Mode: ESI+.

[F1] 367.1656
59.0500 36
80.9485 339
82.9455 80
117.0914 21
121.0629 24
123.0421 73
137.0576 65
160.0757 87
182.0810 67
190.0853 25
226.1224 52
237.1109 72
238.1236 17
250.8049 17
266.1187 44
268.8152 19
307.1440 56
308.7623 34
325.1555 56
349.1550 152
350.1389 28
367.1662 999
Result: Mass differences fit H2O to 349.1550, C2H2O to 325.1555, C2H4O2 to 307.1440. By mass alone: 160.0757 C10H10NO+, 117.0914 C6H13O2+. Retention time: 261 s.

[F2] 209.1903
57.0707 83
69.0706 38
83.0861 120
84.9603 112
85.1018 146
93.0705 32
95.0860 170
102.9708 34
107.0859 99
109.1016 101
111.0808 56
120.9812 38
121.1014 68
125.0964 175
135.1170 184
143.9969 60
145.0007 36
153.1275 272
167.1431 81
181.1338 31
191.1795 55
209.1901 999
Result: Composition C14H25O+; not identified further. Retention time: 267 s.
Chance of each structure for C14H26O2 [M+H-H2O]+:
2,4,7,9-Tetramethyl-5-decyne-4,7-diol, CC(C)CC(C)(O)C#CC(C)(O)CC(C)C 0.30
something else 0.70
Peaks:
57.0707 = C4H9+
69.0706 = C5H9+
83.0861 = C6H11+
85.1018 = C6H13+
93.0705 = C7H9+
95.0860 = C7H11+
107.0859 = C8H11+
109.1016 = C8H13+
111.0808 = C7H11O+
121.1014 = C9H13+
125.0964 = C8H13O+
135.1170 = C10H15+
153.1275 = C10H17O+
167.1431 = C11H19O+
191.1795 = C14H23+
209.1901 = C14H25O+ (precursor)

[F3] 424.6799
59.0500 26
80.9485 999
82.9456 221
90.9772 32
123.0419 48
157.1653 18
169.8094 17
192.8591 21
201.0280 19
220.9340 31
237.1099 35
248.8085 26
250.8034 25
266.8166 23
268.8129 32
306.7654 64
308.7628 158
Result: Reads as inorganic or metal-containing ion. Retention time: 268 s.

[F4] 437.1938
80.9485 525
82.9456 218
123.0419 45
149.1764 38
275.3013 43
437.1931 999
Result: Tentative composition C24H30NaO6+. Retention time: 270 s.

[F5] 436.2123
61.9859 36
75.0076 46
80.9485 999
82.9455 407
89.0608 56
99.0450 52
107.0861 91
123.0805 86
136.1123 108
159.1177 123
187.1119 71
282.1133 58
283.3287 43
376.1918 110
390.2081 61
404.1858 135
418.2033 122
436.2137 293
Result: Mass differences fit H2O to 418.2033, C2H4O2 to 376.1918. By mass alone: 159.1177 C12H15+, 136.1123 C9H14N+, 123.0805 C8H11O+, 107.0861 C8H11+. Retention time: 280 s.

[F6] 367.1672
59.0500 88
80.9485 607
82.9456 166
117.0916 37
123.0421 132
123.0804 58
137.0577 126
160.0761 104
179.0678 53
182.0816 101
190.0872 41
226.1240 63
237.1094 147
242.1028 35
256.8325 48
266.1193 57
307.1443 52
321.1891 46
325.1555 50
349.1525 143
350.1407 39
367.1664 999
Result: By mass alone: 123.0804 C8H11O+, 117.0916 C6H13O2+. Retention time: 288 s.

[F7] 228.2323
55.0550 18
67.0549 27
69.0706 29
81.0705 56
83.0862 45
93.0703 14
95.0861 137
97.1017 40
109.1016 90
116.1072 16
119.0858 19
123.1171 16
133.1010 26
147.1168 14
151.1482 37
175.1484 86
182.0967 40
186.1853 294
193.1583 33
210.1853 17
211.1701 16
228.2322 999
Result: C14H30NO+; most likely C14H29NO as [M+H]+. No structure assigned. Retention time: 295 s.
Peaks:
55.0550 = C4H7+
67.0549 = C5H7+
69.0706 = C5H9+
81.0705 = C6H9+
83.0862 = C6H11+
93.0703 = C7H9+
95.0861 = C7H11+
97.1017 = C7H13+
109.1016 = C8H13+
116.1072 = C6H14NO+
123.1171 = C9H15+
151.1482 = C11H19+
186.1853 = C11H24NO+
228.2322 = C14H30NO+ (precursor)

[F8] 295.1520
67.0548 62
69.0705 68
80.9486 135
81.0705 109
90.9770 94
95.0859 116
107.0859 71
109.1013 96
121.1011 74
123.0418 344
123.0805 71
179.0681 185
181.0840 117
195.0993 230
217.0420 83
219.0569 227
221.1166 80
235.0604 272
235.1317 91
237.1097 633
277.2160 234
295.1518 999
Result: Tentative composition C14H24NaO5+. Retention time: 296 s.
Peaks:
67.0548 = C5H7+
69.0705 = C5H9+
81.0705 = C6H9+
95.0859 = C7H11+
107.0859 = C8H11+
109.1013 = C8H13+
121.1011 = C9H13+
123.0418 = C5H8NaO2+
123.0805 = C8H11O+
179.0681 = C8H12NaO3+
181.0840 = C8H14NaO3+
195.0993 = C9H16NaO3+
235.1317 = C12H20NaO3+
237.1097 = C11H18NaO4+
295.1518 = C14H24NaO5+ (precursor)

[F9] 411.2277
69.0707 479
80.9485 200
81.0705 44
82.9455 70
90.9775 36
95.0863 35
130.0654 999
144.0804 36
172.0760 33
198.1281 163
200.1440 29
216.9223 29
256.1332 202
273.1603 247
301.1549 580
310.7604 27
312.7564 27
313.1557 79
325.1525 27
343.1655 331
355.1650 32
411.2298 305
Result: Tentatively C=CC(C)(C)C12CC3C(=O)OC(CC(C)C)C(=O)N3C1N(C(C)=O)c1ccccc12 (C24H30N2O4, [M+H]+). Class: Carboxylic acids and derivatives. Retention time: 298 s.
Chance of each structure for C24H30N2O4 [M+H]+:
C=CC(C)(C)C12CC3C(=O)OC(CC(C)C)C(=O)N3C1N(C(C)=O)c1ccccc12 0.57
something else 0.43
Peaks:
69.0707 = C5H9+
81.0705 = C6H9+
130.0654 = C9H8N+
198.1281 = C14H16N+
256.1332 = C16H18NO2+
273.1603 = C16H21N2O2+
301.1549 = C17H21N2O3+
313.1557 = C18H21N2O3+
343.1655 = C19H23N2O4+
411.2298 = C24H31N2O4+ (precursor)

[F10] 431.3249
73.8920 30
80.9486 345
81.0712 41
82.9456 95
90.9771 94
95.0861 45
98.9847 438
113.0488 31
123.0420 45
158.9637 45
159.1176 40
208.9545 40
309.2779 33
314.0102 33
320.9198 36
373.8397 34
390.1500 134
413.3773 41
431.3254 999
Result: Tentative composition C24H44N2NaO3+. Another ion of the same compound would help confirm this. Retention time: 300 s.

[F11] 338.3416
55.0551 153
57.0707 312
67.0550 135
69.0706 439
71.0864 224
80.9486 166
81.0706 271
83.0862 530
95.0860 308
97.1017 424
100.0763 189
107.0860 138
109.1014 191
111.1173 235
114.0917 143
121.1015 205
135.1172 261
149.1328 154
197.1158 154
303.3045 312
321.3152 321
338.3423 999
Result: Probably FA 22:1 amide, C22H43NO, as [M+H]+. Retention time: 302 s.
Peaks:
55.0551 = C4H7+
57.0707 = C4H9+
67.0550 = C5H7+
69.0706 = C5H9+
71.0864 = C5H11+
81.0706 = C6H9+
83.0862 = C6H11+
95.0860 = C7H11+
97.1017 = C7H13+
100.0763 = C5H10NO+
107.0860 = C8H11+
109.1014 = C8H13+
111.1173 = C8H15+
114.0917 = C6H12NO+
121.1015 = C9H13+
135.1172 = C10H15+
149.1328 = C11H17+
303.3045 = C22H39+
321.3152 = C22H41O+
338.3423 = C22H44NO+ (precursor)

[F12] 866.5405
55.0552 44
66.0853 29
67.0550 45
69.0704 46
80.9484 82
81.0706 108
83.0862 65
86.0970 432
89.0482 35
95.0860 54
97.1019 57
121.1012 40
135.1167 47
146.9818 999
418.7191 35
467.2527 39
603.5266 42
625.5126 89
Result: By mass alone: 97.1019 C7H13+, 95.0860 C7H11+, 86.0970 C5H12N+, 83.0862 C6H11+, 81.0706 C6H9+. Retention time: 307 s.

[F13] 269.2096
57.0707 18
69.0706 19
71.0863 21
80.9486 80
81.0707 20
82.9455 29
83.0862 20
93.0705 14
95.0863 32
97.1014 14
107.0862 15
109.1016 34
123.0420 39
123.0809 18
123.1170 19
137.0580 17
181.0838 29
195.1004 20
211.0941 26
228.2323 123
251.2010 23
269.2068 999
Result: By mass alone: 123.1170 C9H15+, 123.0809 C8H11O+, 97.1014 C7H13+, 71.0863 C5H11+, 69.0706 C5H9+. Retention time: 308 s.

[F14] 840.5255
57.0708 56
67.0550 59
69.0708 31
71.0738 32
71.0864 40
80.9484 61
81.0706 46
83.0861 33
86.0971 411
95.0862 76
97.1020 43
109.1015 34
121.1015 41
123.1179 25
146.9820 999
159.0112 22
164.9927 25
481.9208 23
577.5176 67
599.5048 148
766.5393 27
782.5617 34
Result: By mass alone: 95.0862 C7H11+, 86.0971 C5H12N+. Retention time: 323 s.

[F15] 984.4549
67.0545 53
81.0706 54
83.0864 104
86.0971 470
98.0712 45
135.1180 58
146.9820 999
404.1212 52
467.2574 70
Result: By mass alone: 86.0971 C5H12N+, 83.0864 C6H11+, 81.0706 C6H9+, 67.0545 C5H7+. Retention time: 324 s.

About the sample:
Mass spectrometer: Q Exactive
Study design: Mouse fecal samples from ApoE knockout mice were analysed by LC-MS/MS to validate novel bile acid conjugates annotated by the COSMIC workflow. Runs include synthetic bile acid standards, fecal samples and samples spiked with standards.
Preparation in this study: Fecal extracts and synthetic bile acid standards analysed by LC-MS/MS on a Q Exactive; some samples spiked with standards at 0.3 uM.
Run type: standard
Material: phenylalanine-conjugated bile acid standard
Title: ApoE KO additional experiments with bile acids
